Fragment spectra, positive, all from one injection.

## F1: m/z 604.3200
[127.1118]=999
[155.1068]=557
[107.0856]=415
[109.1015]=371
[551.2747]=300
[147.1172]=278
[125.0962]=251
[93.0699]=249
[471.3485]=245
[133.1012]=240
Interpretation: Small ions: 155.1068 C9H15O2+, 147.1172 C11H15+, 127.1118 C8H15O+, 109.1015 C8H13+, 107.0856 C8H11+. Eluted at 325 s.

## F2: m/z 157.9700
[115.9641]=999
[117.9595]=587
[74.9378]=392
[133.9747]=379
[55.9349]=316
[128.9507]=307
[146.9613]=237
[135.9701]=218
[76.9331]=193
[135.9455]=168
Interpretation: Reads as inorganic or metal-containing ion. Eluted at 500 s.

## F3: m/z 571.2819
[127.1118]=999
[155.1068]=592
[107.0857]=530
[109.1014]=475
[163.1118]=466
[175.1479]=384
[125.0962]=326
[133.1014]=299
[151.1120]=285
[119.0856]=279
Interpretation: Small ions: 163.1118 C11H15O+, 155.1068 C9H15O2+, 127.1118 C8H15O+, 109.1014 C8H13+, 107.0857 C8H11+. Tentative formulas, best first: C39H39O4+ (100% of fragment height); C22H43N4O13+ (100% of fragment height). Eluted at 325 s.

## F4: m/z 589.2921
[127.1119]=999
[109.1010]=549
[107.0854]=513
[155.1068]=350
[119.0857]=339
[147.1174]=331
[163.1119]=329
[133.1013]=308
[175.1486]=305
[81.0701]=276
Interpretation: Small ions: 155.1068 C9H15O2+, 127.1119 C8H15O+, 119.0857 C9H11+, 109.1010 C8H13+, 107.0854 C8H11+. Tentative formulas, best first: C32H46O8P+ (100% of fragment height); C39H41O5+ (100% of fragment height). Eluted at 325 s.

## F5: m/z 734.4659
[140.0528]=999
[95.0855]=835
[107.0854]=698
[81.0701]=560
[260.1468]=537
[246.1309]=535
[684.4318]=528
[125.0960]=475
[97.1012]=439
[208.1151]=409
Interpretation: Small ions: 107.0854 C8H11+, 97.1012 C7H13+, 95.0855 C7H11+, 81.0701 C6H9+. Eluted at 350 s.

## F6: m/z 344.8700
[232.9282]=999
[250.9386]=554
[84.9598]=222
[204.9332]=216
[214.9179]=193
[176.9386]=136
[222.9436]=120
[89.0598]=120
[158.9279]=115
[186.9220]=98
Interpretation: Reads as inorganic or metal-containing ion. Eluted at 506 s.

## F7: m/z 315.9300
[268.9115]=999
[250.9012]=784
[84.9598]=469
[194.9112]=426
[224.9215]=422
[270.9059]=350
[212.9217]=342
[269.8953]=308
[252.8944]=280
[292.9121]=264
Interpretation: Reads as inorganic or metal-containing ion. Eluted at 497 s.

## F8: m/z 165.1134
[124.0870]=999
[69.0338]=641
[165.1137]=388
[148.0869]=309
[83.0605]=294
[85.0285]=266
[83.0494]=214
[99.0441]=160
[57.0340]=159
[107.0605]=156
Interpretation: Losses from the precursor: NH3 to 148.0869. Fragment formulas: 148.0869 C8H10N3+, 124.0870 C6H10N3+, 107.0605 C6H7N2+, 83.0605 C4H7N2+. Best ion formula, uncertain: C8H13N4+. Eluted at 326 s.

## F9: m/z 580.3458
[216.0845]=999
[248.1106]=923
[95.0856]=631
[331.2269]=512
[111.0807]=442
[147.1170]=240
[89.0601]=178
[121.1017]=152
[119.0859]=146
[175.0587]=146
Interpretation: Small ions: 147.1170 C11H15+, 121.1017 C9H13+, 111.0807 C7H11O+, 95.0856 C7H11+, 89.0601 C4H9O2+. Eluted at 335 s.

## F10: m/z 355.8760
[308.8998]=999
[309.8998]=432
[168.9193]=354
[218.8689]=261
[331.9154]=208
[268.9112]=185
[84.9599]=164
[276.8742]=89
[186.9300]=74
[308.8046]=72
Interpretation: Reads as inorganic or metal-containing ion. Eluted at 499 s.

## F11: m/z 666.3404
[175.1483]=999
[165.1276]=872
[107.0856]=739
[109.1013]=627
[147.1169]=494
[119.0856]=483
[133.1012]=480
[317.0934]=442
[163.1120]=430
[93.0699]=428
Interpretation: Small ions: 165.1276 C11H17O+, 147.1169 C11H15+, 119.0856 C9H11+, 109.1013 C8H13+, 107.0856 C8H11+. Tentative formulas, best first: C34H53NO10P+ (100% of fragment height). Eluted at 327 s.

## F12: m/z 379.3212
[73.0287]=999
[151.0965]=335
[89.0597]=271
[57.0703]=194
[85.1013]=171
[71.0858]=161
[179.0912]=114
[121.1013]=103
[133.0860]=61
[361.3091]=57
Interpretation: Best ion formula, uncertain: C24H43O3+. A better scan would help confirm this. Eluted at 336 s.

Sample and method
Source given for the study: environmental samples
Acquired on: Q Exactive
Preparation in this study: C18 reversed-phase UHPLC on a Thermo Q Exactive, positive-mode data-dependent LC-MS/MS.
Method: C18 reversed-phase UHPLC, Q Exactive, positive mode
Study: EMP 500 Metabolomics
